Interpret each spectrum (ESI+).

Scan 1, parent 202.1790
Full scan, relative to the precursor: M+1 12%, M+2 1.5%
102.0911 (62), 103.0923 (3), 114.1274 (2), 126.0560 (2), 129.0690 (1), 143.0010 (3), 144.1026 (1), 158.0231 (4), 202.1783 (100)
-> [M+H]+ of C11H23NO2; best candidate, uncertain: 4-Hydroxy-1-(2-hydroxyethyl)-2,2,6,6-tetramethylpiperidine, CC1(C)CC(O)CC(C)(C)N1CCO. Class: Piperidines. This scan alone may not settle the call. Confidence 0.57. Eluted at 3.8 min. Collision energy 14.
Fragment ions: 102.0911 C5H12NO+ loss of C6H12O; 202.1783 C11H24NO2+ precursor
Candidates for C11H23NO2 [M+H]+, with the chance of each: 4-Hydroxy-1-(2-hydroxyethyl)-2,2,6,6-tetramethylpiperidine, CC1(C)CC(O)CC(C)(C)N1CCO 0.57; 1-(2-hydroxyethyl)-2,2,5,6-tetramethylpiperidin-4-ol, CC1C(O)CC(C)(C)N(CCO)C1C 0.04; 1-hydroxy-2,2,6-trimethyl-6-propylpiperidin-4-ol, CCCC1(C)CC(O)CC(C)(C)N1O 0.03; something else 0.36

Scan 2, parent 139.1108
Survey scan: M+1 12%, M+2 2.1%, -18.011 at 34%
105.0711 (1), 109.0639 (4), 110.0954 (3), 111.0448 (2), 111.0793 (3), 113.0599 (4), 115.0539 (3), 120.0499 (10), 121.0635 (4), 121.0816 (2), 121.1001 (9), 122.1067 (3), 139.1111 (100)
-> Composition C9H15O+; not identified further. Eluted at 3.8 min. Collision energy 9.

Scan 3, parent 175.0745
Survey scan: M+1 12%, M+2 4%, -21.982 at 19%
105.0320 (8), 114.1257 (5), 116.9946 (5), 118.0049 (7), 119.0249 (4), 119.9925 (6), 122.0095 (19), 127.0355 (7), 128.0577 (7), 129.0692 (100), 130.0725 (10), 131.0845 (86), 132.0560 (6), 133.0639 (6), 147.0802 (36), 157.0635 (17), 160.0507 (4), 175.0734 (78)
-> C11H11O2+; most likely C11H10O2 as [M+H]+. No structure assigned. Confidence 0.74. Eluted at 3.8 min. Collision energy 12.
Fragment ions: 105.0320 C7H5O+ loss of C4H6O; 129.0692 C10H9+ loss of CH2O2; 131.0845 C10H11+ loss of CO2; 133.0639 C9H9O+ loss of C2H2O; 147.0802 C10H11O+ loss of CO; 157.0635 C11H9O+ loss of H2O; 175.0734 C11H11O2+ precursor

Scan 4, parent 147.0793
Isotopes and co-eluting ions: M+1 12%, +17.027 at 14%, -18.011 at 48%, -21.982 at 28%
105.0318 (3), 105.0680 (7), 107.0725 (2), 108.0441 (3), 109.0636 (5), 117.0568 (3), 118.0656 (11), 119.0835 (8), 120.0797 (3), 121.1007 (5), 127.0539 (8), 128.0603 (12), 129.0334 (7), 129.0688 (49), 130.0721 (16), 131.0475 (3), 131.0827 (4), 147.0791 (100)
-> C10H11O+; most likely C10H10O as [M+H]+. No structure assigned. Eluted at 3.9 min. Collision energy 9.3.

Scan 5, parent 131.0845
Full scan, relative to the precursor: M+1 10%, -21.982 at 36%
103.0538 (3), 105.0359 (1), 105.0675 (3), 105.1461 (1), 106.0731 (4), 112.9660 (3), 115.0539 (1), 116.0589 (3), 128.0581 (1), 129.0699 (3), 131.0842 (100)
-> Tentative composition C10H11+. This scan alone may not settle the call. Eluted at 3.9 min. Collision energy 8.

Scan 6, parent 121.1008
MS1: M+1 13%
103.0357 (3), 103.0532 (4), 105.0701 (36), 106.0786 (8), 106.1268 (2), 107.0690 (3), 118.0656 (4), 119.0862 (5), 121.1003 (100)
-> Composition C9H13+; not identified further. This scan alone may not settle the call. Confidence 0.98. Eluted at 3.9 min. Collision energy 7.
Fragment ions: 105.0701 C8H9+ loss of CH4; 121.1003 C9H13+ precursor

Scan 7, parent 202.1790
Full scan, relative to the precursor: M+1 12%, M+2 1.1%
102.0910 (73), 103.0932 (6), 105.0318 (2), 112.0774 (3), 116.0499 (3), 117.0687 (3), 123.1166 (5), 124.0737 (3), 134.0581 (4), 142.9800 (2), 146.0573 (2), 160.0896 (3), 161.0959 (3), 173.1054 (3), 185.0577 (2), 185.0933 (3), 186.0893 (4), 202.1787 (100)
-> [M+H]+ of C11H23NO2; best candidate, uncertain: 4-Hydroxy-1-(2-hydroxyethyl)-2,2,6,6-tetramethylpiperidine, CC1(C)CC(O)CC(C)(C)N1CCO. This scan alone may not settle the call. Confidence 0.66. Eluted at 4.0 min. Collision energy 14.
Fragment ions: 102.0910 C5H12NO+ loss of C6H12O; 123.1166 C9H15+ loss of C2H9NO2; 202.1787 C11H24NO2+ precursor
Candidates for C11H23NO2 [M+H]+, with the chance of each: 4-Hydroxy-1-(2-hydroxyethyl)-2,2,6,6-tetramethylpiperidine, CC1(C)CC(O)CC(C)(C)N1CCO 0.66; 1-(2-hydroxyethyl)-2,2,5,6-tetramethylpiperidin-4-ol, CC1C(O)CC(C)(C)N(CCO)C1C 0.03; something else 0.31

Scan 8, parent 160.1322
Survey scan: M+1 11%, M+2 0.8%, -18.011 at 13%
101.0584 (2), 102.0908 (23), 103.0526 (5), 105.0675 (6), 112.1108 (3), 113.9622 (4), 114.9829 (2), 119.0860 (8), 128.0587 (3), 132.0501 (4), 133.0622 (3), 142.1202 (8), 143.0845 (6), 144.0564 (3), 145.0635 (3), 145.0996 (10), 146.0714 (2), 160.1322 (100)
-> Composition C8H18NO2+; not identified further. Possibly formed in the source. Eluted at 4.0 min. Collision energy 10.

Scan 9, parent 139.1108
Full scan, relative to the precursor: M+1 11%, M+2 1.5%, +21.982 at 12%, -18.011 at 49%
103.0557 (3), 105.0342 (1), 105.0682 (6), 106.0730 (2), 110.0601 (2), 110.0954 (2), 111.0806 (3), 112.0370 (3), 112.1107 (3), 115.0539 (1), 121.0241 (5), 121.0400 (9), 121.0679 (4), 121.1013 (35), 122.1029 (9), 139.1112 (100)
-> Composition C9H15O+; not identified further. This scan alone may not settle the call. Confidence 0.94. Eluted at 4.0 min. Collision energy 9.
Fragment ions: 111.0806 C7H11O+ loss of C2H4; 121.1013 C9H13+ loss of H2O; 139.1112 C9H15O+ precursor

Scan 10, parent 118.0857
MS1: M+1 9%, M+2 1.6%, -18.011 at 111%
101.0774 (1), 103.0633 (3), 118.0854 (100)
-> Composition C5H12NO2+; not identified further. This scan alone may not settle the call. Eluted at 4.1 min. Collision energy 7.

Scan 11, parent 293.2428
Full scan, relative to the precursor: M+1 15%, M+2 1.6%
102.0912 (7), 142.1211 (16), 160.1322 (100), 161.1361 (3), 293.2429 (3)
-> [M+H]+ of C14H32N2O4; best candidate, uncertain: Edetol, CC(O)CN(CCN(CC(C)O)CC(C)O)CC(C)O. Confidence 0.53. Eluted at 4.1 min. Collision energy 21.
Fragment ions: 102.0912 C5H12NO+ loss of C9H21NO3; 142.1211 C8H16NO+ loss of C6H17NO3; 160.1322 C8H18NO2+ loss of C6H15NO2; 293.2429 C14H33N2O4+ precursor
Candidates for C14H32N2O4 [M+H]+, with the chance of each: Edetol, CC(O)CN(CCN(CC(C)O)CC(C)O)CC(C)O 0.53; something else 0.47

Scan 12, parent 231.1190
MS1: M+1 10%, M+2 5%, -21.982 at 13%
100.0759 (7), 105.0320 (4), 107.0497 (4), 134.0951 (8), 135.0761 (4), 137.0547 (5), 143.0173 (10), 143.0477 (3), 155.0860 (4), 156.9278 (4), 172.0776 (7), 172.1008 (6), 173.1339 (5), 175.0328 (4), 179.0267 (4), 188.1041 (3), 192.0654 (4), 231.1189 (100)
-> Tentative composition C9H20NaO5+. This ion alone may not settle the call. Eluted at 4.1 min. Collision energy 16.

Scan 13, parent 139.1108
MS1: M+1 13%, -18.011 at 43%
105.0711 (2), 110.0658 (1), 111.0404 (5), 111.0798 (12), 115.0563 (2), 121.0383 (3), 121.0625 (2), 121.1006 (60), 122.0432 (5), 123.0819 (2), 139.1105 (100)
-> Composition C9H15O+; not identified further. This scan alone may not settle the call. Confidence 0.94. Eluted at 4.1 min. Collision energy 9.
Fragment ions: 111.0798 C7H11O+ loss of C2H4; 121.1006 C9H13+ loss of H2O; 139.1105 C9H15O+ precursor
Candidates for C9H14O [M+H]+, with the chance of each: CC(=O)C1CC=C(C)CC1 0.09; 1-(2,5-dimethylcyclopenten-1-yl)ethanone, CC(=O)C1=C(C)CCC1C 0.03; something else 0.88

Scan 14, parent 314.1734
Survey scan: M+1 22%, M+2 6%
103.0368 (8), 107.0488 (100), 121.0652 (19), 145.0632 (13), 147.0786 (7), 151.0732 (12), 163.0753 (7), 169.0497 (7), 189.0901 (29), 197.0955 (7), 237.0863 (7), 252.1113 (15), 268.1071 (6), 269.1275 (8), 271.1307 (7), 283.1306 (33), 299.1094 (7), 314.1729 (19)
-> Composition C19H24NO3+; not identified further. This scan alone may not settle the call. Confidence 0.98. Eluted at 4.2 min. Collision energy 23.
Fragment ions: 107.0488 C7H7O+; 145.0632 C10H9O+ loss of C9H15NO2; 147.0786 C10H11O+ loss of C9H13NO2; 163.0753 C10H11O2+ loss of C9H13NO; 189.0901 C12H13O2+ loss of C7H11NO; 197.0955 C14H13O+ loss of C5H11NO2; 271.1307 C17H19O3+ loss of C2H5N; 283.1306 C18H19O3+ loss of CH5N; 314.1729 C19H24NO3+ precursor

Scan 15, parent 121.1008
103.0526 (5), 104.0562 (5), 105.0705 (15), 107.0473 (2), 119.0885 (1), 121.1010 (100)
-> Composition C9H13+; not identified further. This scan alone may not settle the call. Eluted at 4.3 min. Collision energy 7.

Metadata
Sample origin: Homo sapiens
Mass spectrometer: Agilent 6550 QTOF
Sample metadata: clinical group: unexplained infertility; material: follicular fluid; method: RPLC positive mode; fertility status: UI; sample source: Follicular fluid
Study: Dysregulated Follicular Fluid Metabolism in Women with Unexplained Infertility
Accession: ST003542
